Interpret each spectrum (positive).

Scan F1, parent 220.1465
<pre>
(220.1464,100) <C11H23ClNO+ (precursor)>
(120.0575,58) <C5H11ClN+>
(80.0262,19) <C2H7ClN+>
(111.0441,5)
(86.0965,5) <C5H12N+>
(175.0749,5)
(123.1168,5) <C9H15+ (loss of C2H8ClNO)>
(85.0648,4) <C5H9O+>
(164.0839,4) <C7H15ClNO+ (loss of C4H8)>
(69.0336,4) <C4H5O+>
(74.0601,3) <C3H8NO+>
(203.0701,3)
(118.0863,3)
(57.0702,2)
(193.0861,2)
(72.0809,2)
(121.0602,1)
(161.0595,1)
</pre>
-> C11H23ClNO+; most likely C11H22ClNO as [M+H]+. No structure assigned. Confidence 0.85. RT = 0.3 min.
Possible structures for C11H22ClNO [M+H]+ (probability): CC1(C)CC(O)CC(C)(C)N1CCCl (in silico) (0.17) | something else (0.83)

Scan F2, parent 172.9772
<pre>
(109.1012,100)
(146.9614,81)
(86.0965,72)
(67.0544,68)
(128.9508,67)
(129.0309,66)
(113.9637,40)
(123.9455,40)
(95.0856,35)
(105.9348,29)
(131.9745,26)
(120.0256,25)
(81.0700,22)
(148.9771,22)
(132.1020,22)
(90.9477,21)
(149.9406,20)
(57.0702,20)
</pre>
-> Likely iron adduct ion: FeC4H7NO3+. Confidence 0.95. RT = 0.3 min

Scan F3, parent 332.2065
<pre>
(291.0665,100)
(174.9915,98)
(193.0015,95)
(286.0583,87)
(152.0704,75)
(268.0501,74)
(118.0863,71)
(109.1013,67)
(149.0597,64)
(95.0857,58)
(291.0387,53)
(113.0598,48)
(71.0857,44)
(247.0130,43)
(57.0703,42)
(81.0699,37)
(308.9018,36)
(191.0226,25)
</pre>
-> Ion formula probably C16H30NO6+. A better scan would help confirm this. RT = 0.3 min

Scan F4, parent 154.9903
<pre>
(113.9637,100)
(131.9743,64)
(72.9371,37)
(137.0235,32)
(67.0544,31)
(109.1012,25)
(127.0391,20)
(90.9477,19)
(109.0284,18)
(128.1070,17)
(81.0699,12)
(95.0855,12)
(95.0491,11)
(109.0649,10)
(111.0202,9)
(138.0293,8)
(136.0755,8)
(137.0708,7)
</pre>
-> Likely iron adduct ion: FeC4H7N2O+. Confidence 0.93. RT = 0.4 min

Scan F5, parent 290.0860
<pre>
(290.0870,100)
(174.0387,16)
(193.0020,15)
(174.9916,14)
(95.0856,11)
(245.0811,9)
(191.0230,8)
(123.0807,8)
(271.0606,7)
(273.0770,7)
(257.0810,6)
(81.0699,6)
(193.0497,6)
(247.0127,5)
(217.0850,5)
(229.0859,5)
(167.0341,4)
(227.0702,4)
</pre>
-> Likely metal adduct ion. Confidence 0.56. RT = 0.4 min

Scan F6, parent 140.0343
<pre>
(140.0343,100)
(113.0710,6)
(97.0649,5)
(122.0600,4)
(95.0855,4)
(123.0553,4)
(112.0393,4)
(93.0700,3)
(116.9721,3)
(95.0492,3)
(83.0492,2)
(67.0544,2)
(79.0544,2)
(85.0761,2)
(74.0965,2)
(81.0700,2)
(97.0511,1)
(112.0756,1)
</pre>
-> Ion formula probably C6H6NO3+. RT = 0.4 min

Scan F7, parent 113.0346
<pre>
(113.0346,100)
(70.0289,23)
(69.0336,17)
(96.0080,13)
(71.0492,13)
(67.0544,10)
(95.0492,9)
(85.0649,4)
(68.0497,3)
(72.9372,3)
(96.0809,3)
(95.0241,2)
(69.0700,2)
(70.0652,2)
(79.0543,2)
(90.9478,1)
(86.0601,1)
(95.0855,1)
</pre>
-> Composition C4H5N2O2+; not identified further. A better scan would help confirm this. RT = 0.4 min

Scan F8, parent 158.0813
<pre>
(115.0867,100)
(70.0653,36) <C4H8N+ (loss of C3H4O3)>
(139.0502,36)
(98.0601,26) <C5H8NO+ (loss of C2H4O2)>
(116.0707,25) <C5H10NO2+ (loss of C2H2O)>
(97.0649,25) <C6H9O+ (loss of CH3NO2)>
(95.0856,25)
(158.0814,23) <C7H12NO3+ (precursor)>
(69.0700,23) <C5H9+ (loss of C2H3NO3)>
(99.0442,21) <C5H7O2+ (loss of C2H5NO)>
(113.0711,18)
(112.0759,17) <C6H10NO+ (loss of CH2O2)>
(140.0703,16) <C7H10NO2+ (loss of H2O)>
(69.0336,15) <C4H5O+ (loss of C3H7NO2)>
(113.0598,12) <C6H9O2+ (loss of CH3NO)>
(139.0755,11)
(85.0397,11)
(116.0900,11)
</pre>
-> C7H12NO3+; most likely C7H11NO3 as [M+H]+. No structure assigned. Confidence 0.77. RT = 0.4 min.
Possible structures for C7H11NO3 [M+H]+ (probability): Paramethadione, CCC1(C)OC(=O)N(C)C1=O (0.06) | N-acetylproline, CC(=O)N1CCCC1C(=O)O (0.04) | something else (0.90)

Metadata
Species: Alternaria
Instrument: Q Exactive
Preparation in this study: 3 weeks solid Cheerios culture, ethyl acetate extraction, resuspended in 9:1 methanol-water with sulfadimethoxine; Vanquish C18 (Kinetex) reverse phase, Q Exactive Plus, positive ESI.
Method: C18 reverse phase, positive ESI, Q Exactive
Extract: ethyl acetate
Material: fungal culture extract
Time: 3 weeks
Project: Chemical and Genetic Fungal Diversity
MassIVE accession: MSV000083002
